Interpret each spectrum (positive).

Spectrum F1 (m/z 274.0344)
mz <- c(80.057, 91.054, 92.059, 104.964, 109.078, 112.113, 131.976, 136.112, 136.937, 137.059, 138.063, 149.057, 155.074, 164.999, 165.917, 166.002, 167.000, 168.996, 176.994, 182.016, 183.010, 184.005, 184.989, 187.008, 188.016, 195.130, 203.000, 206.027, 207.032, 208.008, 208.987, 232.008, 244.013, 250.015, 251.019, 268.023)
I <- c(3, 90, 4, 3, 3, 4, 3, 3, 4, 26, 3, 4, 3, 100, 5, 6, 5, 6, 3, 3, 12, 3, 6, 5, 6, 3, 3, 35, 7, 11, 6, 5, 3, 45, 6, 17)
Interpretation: Likely iron adduct ion: FeC7H17NO5Na+. Elutes at 1.8 min.

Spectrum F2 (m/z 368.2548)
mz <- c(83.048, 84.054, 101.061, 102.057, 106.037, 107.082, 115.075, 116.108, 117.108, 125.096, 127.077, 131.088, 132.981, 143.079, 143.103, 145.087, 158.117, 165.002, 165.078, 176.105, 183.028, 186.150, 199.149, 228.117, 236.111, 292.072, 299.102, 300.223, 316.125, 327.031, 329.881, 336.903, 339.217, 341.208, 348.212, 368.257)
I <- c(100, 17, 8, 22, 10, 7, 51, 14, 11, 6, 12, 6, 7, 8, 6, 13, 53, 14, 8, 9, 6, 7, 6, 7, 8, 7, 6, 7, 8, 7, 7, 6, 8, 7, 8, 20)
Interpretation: Fragments with one fitting formula: 101.061 C5H9O2+. Formula candidates: C19H34N3O4+ 0.18. Elutes at 2.0 min.

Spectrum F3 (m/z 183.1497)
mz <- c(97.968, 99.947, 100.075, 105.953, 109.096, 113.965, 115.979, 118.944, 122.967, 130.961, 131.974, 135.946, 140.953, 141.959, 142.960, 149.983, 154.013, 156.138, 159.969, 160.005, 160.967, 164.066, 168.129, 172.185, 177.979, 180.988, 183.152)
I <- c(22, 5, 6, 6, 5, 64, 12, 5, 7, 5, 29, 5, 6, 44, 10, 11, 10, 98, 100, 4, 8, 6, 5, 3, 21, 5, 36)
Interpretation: C10H19N2O+; most likely C10H18N2O as [M+H]+. No structure assigned. Some main peaks are unassigned, so the spectrum may be mixed. Elutes at 1.9 min.

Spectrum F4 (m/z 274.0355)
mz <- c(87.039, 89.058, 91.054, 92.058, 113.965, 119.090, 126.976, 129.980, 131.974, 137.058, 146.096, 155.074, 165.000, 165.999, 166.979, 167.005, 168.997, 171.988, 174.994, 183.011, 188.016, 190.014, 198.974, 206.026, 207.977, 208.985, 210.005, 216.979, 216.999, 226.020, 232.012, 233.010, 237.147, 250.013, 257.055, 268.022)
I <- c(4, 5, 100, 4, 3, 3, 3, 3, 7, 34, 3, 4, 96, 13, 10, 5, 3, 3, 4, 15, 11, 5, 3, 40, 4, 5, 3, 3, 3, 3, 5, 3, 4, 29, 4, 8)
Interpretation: Likely iron adduct ion: FeC7H17NO5Na+. Elutes at 1.8 min.

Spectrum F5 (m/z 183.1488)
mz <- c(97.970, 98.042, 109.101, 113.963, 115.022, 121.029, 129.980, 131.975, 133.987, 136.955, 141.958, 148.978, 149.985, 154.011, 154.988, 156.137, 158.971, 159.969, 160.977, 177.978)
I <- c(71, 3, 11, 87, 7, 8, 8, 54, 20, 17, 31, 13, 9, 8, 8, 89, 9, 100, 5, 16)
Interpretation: The ion is C10H19N2O+. A better scan would help confirm this. Some main peaks are unassigned, so the spectrum may be mixed. Elutes at 1.9 min.

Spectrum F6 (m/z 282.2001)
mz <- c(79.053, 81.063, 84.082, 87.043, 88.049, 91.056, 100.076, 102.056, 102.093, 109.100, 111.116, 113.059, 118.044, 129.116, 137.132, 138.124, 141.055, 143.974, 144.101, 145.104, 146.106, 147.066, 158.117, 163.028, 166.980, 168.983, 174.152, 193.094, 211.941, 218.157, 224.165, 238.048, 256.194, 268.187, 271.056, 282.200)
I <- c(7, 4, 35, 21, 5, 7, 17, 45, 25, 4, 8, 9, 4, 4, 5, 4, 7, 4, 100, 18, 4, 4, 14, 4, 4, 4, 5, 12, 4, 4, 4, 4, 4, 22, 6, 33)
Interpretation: Fragments with one fitting formula: 111.116 C8H15+. Elutes at 1.7 min.

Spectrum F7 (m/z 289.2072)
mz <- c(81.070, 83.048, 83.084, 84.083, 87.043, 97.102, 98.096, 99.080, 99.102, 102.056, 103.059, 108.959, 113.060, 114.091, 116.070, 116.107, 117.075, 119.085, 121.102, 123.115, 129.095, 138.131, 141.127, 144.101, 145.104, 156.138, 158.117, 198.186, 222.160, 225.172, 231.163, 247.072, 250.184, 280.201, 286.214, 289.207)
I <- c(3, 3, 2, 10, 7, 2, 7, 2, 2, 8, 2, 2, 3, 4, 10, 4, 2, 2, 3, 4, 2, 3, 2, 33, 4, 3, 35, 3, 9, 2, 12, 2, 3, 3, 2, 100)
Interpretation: Fragments with one fitting formula: 98.096 C6H12N+, 81.070 C6H9+. Elutes at 2.0 min.

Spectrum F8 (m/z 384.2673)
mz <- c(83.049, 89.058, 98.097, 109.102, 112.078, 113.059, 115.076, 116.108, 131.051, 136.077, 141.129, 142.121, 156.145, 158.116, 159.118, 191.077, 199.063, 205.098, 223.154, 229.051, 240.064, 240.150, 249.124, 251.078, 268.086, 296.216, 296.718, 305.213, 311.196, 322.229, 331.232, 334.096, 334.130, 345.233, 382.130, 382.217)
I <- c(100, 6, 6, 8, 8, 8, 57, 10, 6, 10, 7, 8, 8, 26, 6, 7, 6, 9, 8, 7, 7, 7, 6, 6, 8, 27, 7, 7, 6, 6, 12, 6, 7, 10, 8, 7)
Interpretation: Fragments with one fitting formula: 115.076 C6H11O2+, 98.097 C6H12N+. Elutes at 2.0 min.

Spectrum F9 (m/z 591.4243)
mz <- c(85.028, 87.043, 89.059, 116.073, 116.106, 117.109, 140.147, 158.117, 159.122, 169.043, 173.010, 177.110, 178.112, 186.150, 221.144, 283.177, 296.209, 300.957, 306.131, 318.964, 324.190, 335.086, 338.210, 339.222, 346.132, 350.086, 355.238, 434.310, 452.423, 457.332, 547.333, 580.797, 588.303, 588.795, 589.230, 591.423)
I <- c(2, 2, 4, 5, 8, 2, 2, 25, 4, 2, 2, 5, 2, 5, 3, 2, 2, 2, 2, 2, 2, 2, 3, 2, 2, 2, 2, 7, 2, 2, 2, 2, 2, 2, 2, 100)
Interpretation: Fragments with one fitting formula: 89.059 C4H9O2+, 87.043 C4H7O2+, 85.028 C4H5O2+. Possible markers: 89.059 (polyethylene glycol unit). Elutes at 1.8 min.

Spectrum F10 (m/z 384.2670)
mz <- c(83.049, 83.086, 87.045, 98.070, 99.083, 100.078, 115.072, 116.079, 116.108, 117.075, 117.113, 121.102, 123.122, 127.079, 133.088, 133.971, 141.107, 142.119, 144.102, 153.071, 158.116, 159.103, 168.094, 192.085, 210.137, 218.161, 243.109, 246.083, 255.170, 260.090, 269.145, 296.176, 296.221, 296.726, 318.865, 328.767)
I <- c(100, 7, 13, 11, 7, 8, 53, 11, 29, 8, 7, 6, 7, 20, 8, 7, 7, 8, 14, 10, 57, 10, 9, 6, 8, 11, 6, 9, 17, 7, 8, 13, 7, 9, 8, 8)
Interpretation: Fragments with one fitting formula: 116.108 C6H14NO+, 87.045 C4H7O2+, 83.086 C6H11+. Elutes at 1.9 min.

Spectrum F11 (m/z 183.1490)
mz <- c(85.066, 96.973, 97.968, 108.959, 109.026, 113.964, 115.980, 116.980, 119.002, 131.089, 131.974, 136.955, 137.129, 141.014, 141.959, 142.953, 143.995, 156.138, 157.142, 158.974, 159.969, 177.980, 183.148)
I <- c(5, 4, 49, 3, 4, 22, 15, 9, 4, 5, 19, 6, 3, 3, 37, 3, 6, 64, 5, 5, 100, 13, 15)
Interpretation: C10H19N2O+; most likely C10H18N2O as [M+H]+. No structure assigned. Some main peaks are unassigned, so the spectrum may be mixed. Elutes at 1.8 min.

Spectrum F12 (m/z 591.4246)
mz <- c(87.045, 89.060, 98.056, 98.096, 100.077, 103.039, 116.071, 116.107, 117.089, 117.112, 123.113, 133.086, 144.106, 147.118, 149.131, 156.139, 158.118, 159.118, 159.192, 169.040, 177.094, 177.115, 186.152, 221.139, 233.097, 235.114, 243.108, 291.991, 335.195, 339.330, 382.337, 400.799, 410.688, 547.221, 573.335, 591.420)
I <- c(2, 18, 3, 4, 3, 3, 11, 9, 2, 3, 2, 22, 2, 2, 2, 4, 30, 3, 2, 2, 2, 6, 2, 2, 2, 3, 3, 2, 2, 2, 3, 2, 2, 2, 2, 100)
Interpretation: Fragments with one fitting formula: 158.118 C8H16NO2+, 116.071 C5H10NO2+, 103.039 C4H7O3+, 98.096 C6H12N+, 89.060 C4H9O2+, 87.045 C4H7O2+. Possible markers: 89.060 (polyethylene glycol unit). Elutes at 1.9 min.

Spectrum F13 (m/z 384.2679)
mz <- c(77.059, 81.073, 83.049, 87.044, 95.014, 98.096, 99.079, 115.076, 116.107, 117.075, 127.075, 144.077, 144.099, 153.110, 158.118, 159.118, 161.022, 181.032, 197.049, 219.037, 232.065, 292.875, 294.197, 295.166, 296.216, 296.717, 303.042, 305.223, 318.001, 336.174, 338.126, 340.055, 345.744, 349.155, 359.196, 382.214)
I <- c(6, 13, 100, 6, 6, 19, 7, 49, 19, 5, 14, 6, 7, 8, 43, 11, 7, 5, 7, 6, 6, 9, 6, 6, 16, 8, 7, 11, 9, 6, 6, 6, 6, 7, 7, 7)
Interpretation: Fragments with one fitting formula: 158.118 C8H16NO2+, 98.096 C6H12N+, 87.044 C4H7O2+, 77.059 C3H9O2+. Elutes at 1.9 min.

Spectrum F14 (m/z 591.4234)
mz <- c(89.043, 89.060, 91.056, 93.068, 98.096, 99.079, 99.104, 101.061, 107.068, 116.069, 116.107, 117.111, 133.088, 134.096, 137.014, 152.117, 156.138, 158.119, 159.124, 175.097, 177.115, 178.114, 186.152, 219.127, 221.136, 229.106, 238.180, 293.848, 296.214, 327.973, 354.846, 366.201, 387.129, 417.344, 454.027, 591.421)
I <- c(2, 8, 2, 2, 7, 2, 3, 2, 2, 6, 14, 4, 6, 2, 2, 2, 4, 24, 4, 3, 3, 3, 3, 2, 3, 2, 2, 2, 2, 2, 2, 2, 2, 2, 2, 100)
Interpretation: Best ion formula, uncertain: C33H60NaO7+. The call may need more than this one scan. Elutes at 1.9 min.

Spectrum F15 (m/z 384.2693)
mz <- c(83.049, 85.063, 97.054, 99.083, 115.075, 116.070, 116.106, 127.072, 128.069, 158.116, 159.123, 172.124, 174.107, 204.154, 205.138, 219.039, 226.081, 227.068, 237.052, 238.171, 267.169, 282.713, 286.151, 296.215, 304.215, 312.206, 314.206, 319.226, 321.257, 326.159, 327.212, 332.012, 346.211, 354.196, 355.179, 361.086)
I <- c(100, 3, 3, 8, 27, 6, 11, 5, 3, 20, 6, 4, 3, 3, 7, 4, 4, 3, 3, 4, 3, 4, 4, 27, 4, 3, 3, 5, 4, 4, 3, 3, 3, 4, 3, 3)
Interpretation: Fragments with one fitting formula: 159.123 C6H15N4O+, 116.070 C5H10NO2+. Elutes at 1.9 min.

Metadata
Source: Homo sapiens
MS platform: maXis
Preparation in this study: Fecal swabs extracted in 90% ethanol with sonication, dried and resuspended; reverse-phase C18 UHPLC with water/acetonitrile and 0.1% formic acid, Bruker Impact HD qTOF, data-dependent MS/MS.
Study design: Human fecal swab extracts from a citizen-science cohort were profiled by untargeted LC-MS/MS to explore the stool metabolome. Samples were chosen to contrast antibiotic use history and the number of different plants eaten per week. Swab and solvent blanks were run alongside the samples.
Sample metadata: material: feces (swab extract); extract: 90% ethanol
Data set: AMG 500 09202016
